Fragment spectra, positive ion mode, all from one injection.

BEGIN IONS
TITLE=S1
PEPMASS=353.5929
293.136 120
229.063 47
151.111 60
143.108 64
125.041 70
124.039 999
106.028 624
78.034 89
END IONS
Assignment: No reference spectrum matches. No confident formula. By mass alone: 151.111 C10H15O+, 124.039 C6H6NO2+, 78.034 C5H4N+. RT 3.0 min.

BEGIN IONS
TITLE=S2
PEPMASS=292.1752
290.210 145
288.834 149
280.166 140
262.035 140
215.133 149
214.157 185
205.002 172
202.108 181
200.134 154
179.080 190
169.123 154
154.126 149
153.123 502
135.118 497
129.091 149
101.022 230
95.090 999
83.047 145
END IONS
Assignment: Tentative composition C13H26NO6+. Another ion of the same compound would help confirm this. Much of the strong signal is not assigned to this ion. RT 3.1 min.

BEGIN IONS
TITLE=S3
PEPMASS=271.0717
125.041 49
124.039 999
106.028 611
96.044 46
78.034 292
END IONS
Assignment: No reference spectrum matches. Candidate ion formulas, none certain: C14H11N2O4+ 0.40. By mass alone: 124.039 C6H6NO2+, 78.034 C5H4N+. RT 3.2 min.

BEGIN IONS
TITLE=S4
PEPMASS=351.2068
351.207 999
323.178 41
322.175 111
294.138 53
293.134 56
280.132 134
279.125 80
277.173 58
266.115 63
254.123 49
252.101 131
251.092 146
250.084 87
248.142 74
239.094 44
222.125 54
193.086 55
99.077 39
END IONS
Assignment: The ion is C22H27N2O2+. RT 3.3 min.

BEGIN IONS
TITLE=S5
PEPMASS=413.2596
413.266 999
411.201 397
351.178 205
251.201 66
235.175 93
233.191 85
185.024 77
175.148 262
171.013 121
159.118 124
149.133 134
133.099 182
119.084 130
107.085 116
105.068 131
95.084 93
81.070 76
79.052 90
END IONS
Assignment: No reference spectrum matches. No confident formula. By mass alone: 107.085 C8H11+, 81.070 C6H9+. RT 3.8 min.

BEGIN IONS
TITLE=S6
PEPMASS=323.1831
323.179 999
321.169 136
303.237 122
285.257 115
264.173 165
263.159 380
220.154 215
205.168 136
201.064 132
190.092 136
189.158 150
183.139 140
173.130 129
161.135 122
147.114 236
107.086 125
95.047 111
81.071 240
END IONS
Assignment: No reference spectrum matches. No confident formula. RT 3.8 min.

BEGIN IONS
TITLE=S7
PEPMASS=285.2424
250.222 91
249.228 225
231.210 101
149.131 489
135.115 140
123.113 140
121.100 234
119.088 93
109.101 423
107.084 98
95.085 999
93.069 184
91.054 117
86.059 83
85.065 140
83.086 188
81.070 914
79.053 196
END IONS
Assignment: Tentative composition C17H33O3+. Another ion of the same compound would help confirm this. RT 3.9 min.
Assigned peaks: 81.070 = C6H9+ | 85.065 = C5H9O+ | 91.054 = C7H7+ | 95.085 = C7H11+ | 109.101 = C8H13+ | 121.100 = C9H13+ | 231.210 = C17H27+ loss of 3 H2O

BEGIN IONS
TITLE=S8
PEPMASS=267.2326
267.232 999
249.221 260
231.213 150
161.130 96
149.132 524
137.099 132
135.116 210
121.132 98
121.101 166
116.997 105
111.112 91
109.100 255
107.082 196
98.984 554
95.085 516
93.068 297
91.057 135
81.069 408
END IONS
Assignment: Tentative composition C17H31O2+. RT 3.9 min.

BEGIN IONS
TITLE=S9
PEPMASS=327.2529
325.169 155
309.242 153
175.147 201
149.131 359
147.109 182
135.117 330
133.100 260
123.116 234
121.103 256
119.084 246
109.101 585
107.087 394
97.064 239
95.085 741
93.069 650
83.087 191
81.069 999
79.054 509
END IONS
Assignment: C19H35O4+; most likely C19H34O4 as [M+H]+. No structure assigned. RT 4.3 min.
Assigned peaks: 79.054 = C6H7+ | 81.069 = C6H9+ | 93.069 = C7H9+ | 95.085 = C7H11+ | 97.064 = C6H9O+ | 109.101 = C8H13+ | 123.116 = C9H15+ | 133.100 = C10H13+ | 135.117 = C10H15+ | 175.147 = C13H19+ | 309.242 = C19H33O3+ loss of H2O
Ranked candidates for C19H34O4 [M+H]+: Avocadyne Acetate, C#CCCCCCCCCCCCC(O)CC(O)COC(C)=O 0.30 | 1,2-dihydroxyheptadec-16-yn-4-yl acetate, C#CCCCCCCCCCCCC(CC(O)CO)OC(C)=O 0.05 | not listed 0.65

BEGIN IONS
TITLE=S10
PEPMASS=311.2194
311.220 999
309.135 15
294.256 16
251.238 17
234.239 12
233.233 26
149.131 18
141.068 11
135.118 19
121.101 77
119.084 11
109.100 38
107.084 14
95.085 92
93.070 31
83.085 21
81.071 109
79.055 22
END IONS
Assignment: [M+Na]+ of C16H32O4; a weak lead is Diethylene glycol monolaurate, CCCCCCCCCCCC(=O)OCCOCCO or something close to it. Likely class: Fatty Acyls. Another ion of the same compound would help confirm this. RT 5.0 min.
Assigned peaks: 81.071 = C6H9+ | 83.085 = C6H11+ | 93.070 = C7H9+ | 95.085 = C7H11+ | 107.084 = C8H11+ | 119.084 = C9H11+ | 121.101 = C9H13+ | 311.220 = C16H32NaO4+ precursor

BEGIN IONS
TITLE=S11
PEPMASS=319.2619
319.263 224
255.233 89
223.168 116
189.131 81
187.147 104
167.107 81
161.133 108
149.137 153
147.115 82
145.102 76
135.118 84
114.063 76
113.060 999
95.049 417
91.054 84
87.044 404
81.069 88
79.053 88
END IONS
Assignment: Tentative composition C21H35O2+. RT 5.2 min.
Assigned peaks: 81.069 = C6H9+ | 87.044 = C4H7O2+ | 91.054 = C7H7+ | 95.049 = C6H7O+ | 113.060 = C6H9O2+ | 145.102 = C11H13+ | 161.133 = C12H17+ | 187.147 = C14H19+ | 223.168 = C14H23O2+ loss of C7H12 | 319.263 = C21H35O2+ precursor
Ranked candidates for C21H34O2 [M+H]+: 3alpha-hydroxy-5alpha-pregnan-20-one, CC(=O)C1CCC2C3CCC4CC(O)CCC4(C)C3CCC12C 0.25 | 5alpha-pregnan-20beta-ol-3-one, CC(O)C1CCC2C3CCC4CC(=O)CCC4(C)C3CCC12C 0.05 | not listed 0.70

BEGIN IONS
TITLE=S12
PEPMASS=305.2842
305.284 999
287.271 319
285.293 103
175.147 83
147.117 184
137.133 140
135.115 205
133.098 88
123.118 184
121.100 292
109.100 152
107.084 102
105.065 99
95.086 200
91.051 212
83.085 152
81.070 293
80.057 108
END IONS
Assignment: Tentative composition C21H37O+. Another ion of the same compound would help confirm this. RT 5.4 min.

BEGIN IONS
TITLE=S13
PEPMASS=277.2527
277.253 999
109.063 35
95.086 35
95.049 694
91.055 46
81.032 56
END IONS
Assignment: C19H33O+; most likely C19H32O as [M+H]+. No structure assigned. This scan alone may not settle the call. RT 6.1 min.
Assigned peaks: 81.032 = C5H5O+ | 95.049 = C6H7O+ | 95.086 = C7H11+ | 277.253 = C19H33O+ precursor
Ranked candidates for C19H32O [M+H]+: 3-tridecylphenol, CCCCCCCCCCCCCc1cccc(O)c1 0.30 | 2-[(E)-pentadec-1-enyl]furan, CCCCCCCCCCCCCC=Cc1ccco1 0.08 | not listed 0.62

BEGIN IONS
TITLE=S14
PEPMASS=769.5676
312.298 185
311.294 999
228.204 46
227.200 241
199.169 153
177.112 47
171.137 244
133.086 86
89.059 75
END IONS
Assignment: Tentative composition C40H81O13+. RT 6.3 min.
Assigned peaks: 89.059 = C4H9O2+ | 133.086 = C6H13O3+ | 171.137 = C10H19O2+ | 177.112 = C8H17O4+ | 199.169 = C12H23O2+ | 227.200 = C14H27O2+ | 311.294 = C20H39O2+

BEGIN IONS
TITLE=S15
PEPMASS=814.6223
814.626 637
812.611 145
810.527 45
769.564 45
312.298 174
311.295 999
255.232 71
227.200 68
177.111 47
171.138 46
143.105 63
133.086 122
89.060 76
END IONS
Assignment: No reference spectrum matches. No confident formula. By mass alone: 133.086 C6H13O3+, 89.060 C4H9O2+. RT 6.3 min.

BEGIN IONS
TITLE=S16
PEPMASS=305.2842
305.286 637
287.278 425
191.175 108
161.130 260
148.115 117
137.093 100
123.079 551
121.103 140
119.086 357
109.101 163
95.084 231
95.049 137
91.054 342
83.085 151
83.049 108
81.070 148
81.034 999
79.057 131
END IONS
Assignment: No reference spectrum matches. No confident formula. By mass alone: 119.086 C9H11+, 109.101 C8H13+, 95.049 C6H7O+, 91.054 C7H7+, 83.085 C6H11+, 83.049 C5H7O+, 81.070 C6H9+. Often a marker: 91.054 (benzyl or tropylium); isomers are possible. RT 6.5 min.

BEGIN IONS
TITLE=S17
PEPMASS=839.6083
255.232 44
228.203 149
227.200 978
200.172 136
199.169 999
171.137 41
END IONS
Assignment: [M+H]+ of C44H86O14; probably CCCCCCCCCCCC(=O)OCCOCCOCCOCCOCCOCCOCCOCCOCCOCCOCCOC(=O)CCCCCCCCC or a near isomer. RT 6.7 min.
Assigned peaks: 171.137 = C10H19O2+ | 199.169 = C12H23O2+ | 227.200 = C14H27O2+ | 255.232 = C16H31O2+

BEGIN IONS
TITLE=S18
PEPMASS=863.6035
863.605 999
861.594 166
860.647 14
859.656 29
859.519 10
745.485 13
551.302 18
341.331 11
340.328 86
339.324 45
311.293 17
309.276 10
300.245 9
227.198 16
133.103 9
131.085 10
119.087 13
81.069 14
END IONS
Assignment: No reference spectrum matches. No confident formula. By mass alone: 131.085 C10H11+. RT 6.9 min.

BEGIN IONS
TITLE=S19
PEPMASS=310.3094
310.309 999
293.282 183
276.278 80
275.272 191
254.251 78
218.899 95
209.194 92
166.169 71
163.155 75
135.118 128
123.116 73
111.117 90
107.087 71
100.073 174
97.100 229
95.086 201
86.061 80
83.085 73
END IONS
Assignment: The ion is C20H40NO+. RT 6.9 min.

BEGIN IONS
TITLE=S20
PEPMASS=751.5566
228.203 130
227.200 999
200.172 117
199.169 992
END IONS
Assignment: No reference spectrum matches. Candidate ion formulas, none certain: C40H79O12+ 0.50; C51H76O2P+ 0.10. The first would be C40H78O12 as [M+H]+. Under C40H79O12+: fragment formulas: 227.200 C14H27O2+, 199.169 C12H23O2+. RT 6.9 min.

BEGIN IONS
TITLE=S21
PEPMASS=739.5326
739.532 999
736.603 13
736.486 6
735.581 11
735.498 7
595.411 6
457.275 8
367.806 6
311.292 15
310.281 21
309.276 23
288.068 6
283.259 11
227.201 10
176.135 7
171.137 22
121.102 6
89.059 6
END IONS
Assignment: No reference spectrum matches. No confident formula. By mass alone: 171.137 C10H19O2+, 89.059 C4H9O2+. Often a marker: 89.059 (polyethylene glycol unit); isomers are possible. RT 7.8 min.

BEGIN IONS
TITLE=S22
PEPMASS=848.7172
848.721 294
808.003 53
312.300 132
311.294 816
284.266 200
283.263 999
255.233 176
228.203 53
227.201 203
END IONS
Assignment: [M+NH4]+ of C48H94O10; a weak lead is CCCCCCCCCCCCCCCCCC(=O)OCCOCCOCCOCCOCCOCCOCCOC(=O)CCCCCCCCCCCCCCC or something close to it. Likely class: Glycerolipids. RT 8.3 min.
Assigned peaks: 227.201 = C14H27O2+ | 283.263 = C18H35O2+ | 311.294 = C20H39O2+ | 848.721 = C48H98NO10+ precursor
Ranked candidates for C48H94O10 [M+NH4]+: CCCCCCCCCCCCCCCCCC(=O)OCCOCCOCCOCCOCCOCCOCCOC(=O)CCCCCCCCCCCCCCC 0.43 | not listed 0.57

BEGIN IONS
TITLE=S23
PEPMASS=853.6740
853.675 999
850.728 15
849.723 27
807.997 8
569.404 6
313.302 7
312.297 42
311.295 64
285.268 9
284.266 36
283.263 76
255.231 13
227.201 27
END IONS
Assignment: [M+Na]+ of C48H94O10; probably CCCCCCCCCCCCCCCCCC(=O)OCCOCCOCCOCCOCCOCCOCCOC(=O)CCCCCCCCCCCCCCC or a near isomer. Likely class: Glycerolipids. Another ion of the same compound would help confirm this. RT 8.3 min.
Assigned peaks: 227.201 = C14H27O2+ | 255.231 = C16H31O2+ | 283.263 = C18H35O2+ | 311.295 = C20H39O2+ | 853.675 = C48H94NaO10+ precursor

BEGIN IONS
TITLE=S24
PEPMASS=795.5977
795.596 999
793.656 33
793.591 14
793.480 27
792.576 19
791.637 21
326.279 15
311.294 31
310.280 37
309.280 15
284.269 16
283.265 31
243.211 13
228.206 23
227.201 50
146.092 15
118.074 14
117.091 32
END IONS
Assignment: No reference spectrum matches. No confident formula. By mass alone: 146.092 C5H12N3O2+, 117.091 C6H13O2+. RT 8.7 min.

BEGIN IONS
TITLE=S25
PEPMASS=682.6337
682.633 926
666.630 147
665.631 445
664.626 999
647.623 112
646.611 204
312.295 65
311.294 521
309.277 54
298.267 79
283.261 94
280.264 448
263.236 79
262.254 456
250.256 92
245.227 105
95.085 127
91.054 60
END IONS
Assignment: The ion is C42H84NO5+. Likely class: Sphingolipids. RT 8.8 min.
Assigned peaks: 91.054 = C7H7+ | 95.085 = C7H11+ | 245.227 = C18H29+ | 263.236 = C18H31O+ | 280.264 = C18H34NO+ | 311.294 = C20H39O2+ | 646.611 = C42H80NO3+ loss of 2 H2O | 682.633 = C42H84NO5+ precursor

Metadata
Species: Homo sapiens
Instrument: maXis
Study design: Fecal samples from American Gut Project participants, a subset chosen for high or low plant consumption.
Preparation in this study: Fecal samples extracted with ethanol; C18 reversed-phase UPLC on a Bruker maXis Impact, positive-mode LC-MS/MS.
This injection: material: feces; method: C18 RP-UPLC, Bruker maXis Impact, positive mode; extract: ethanol
Project: AGP high/low plant consumption subset
Tags: fecal, human
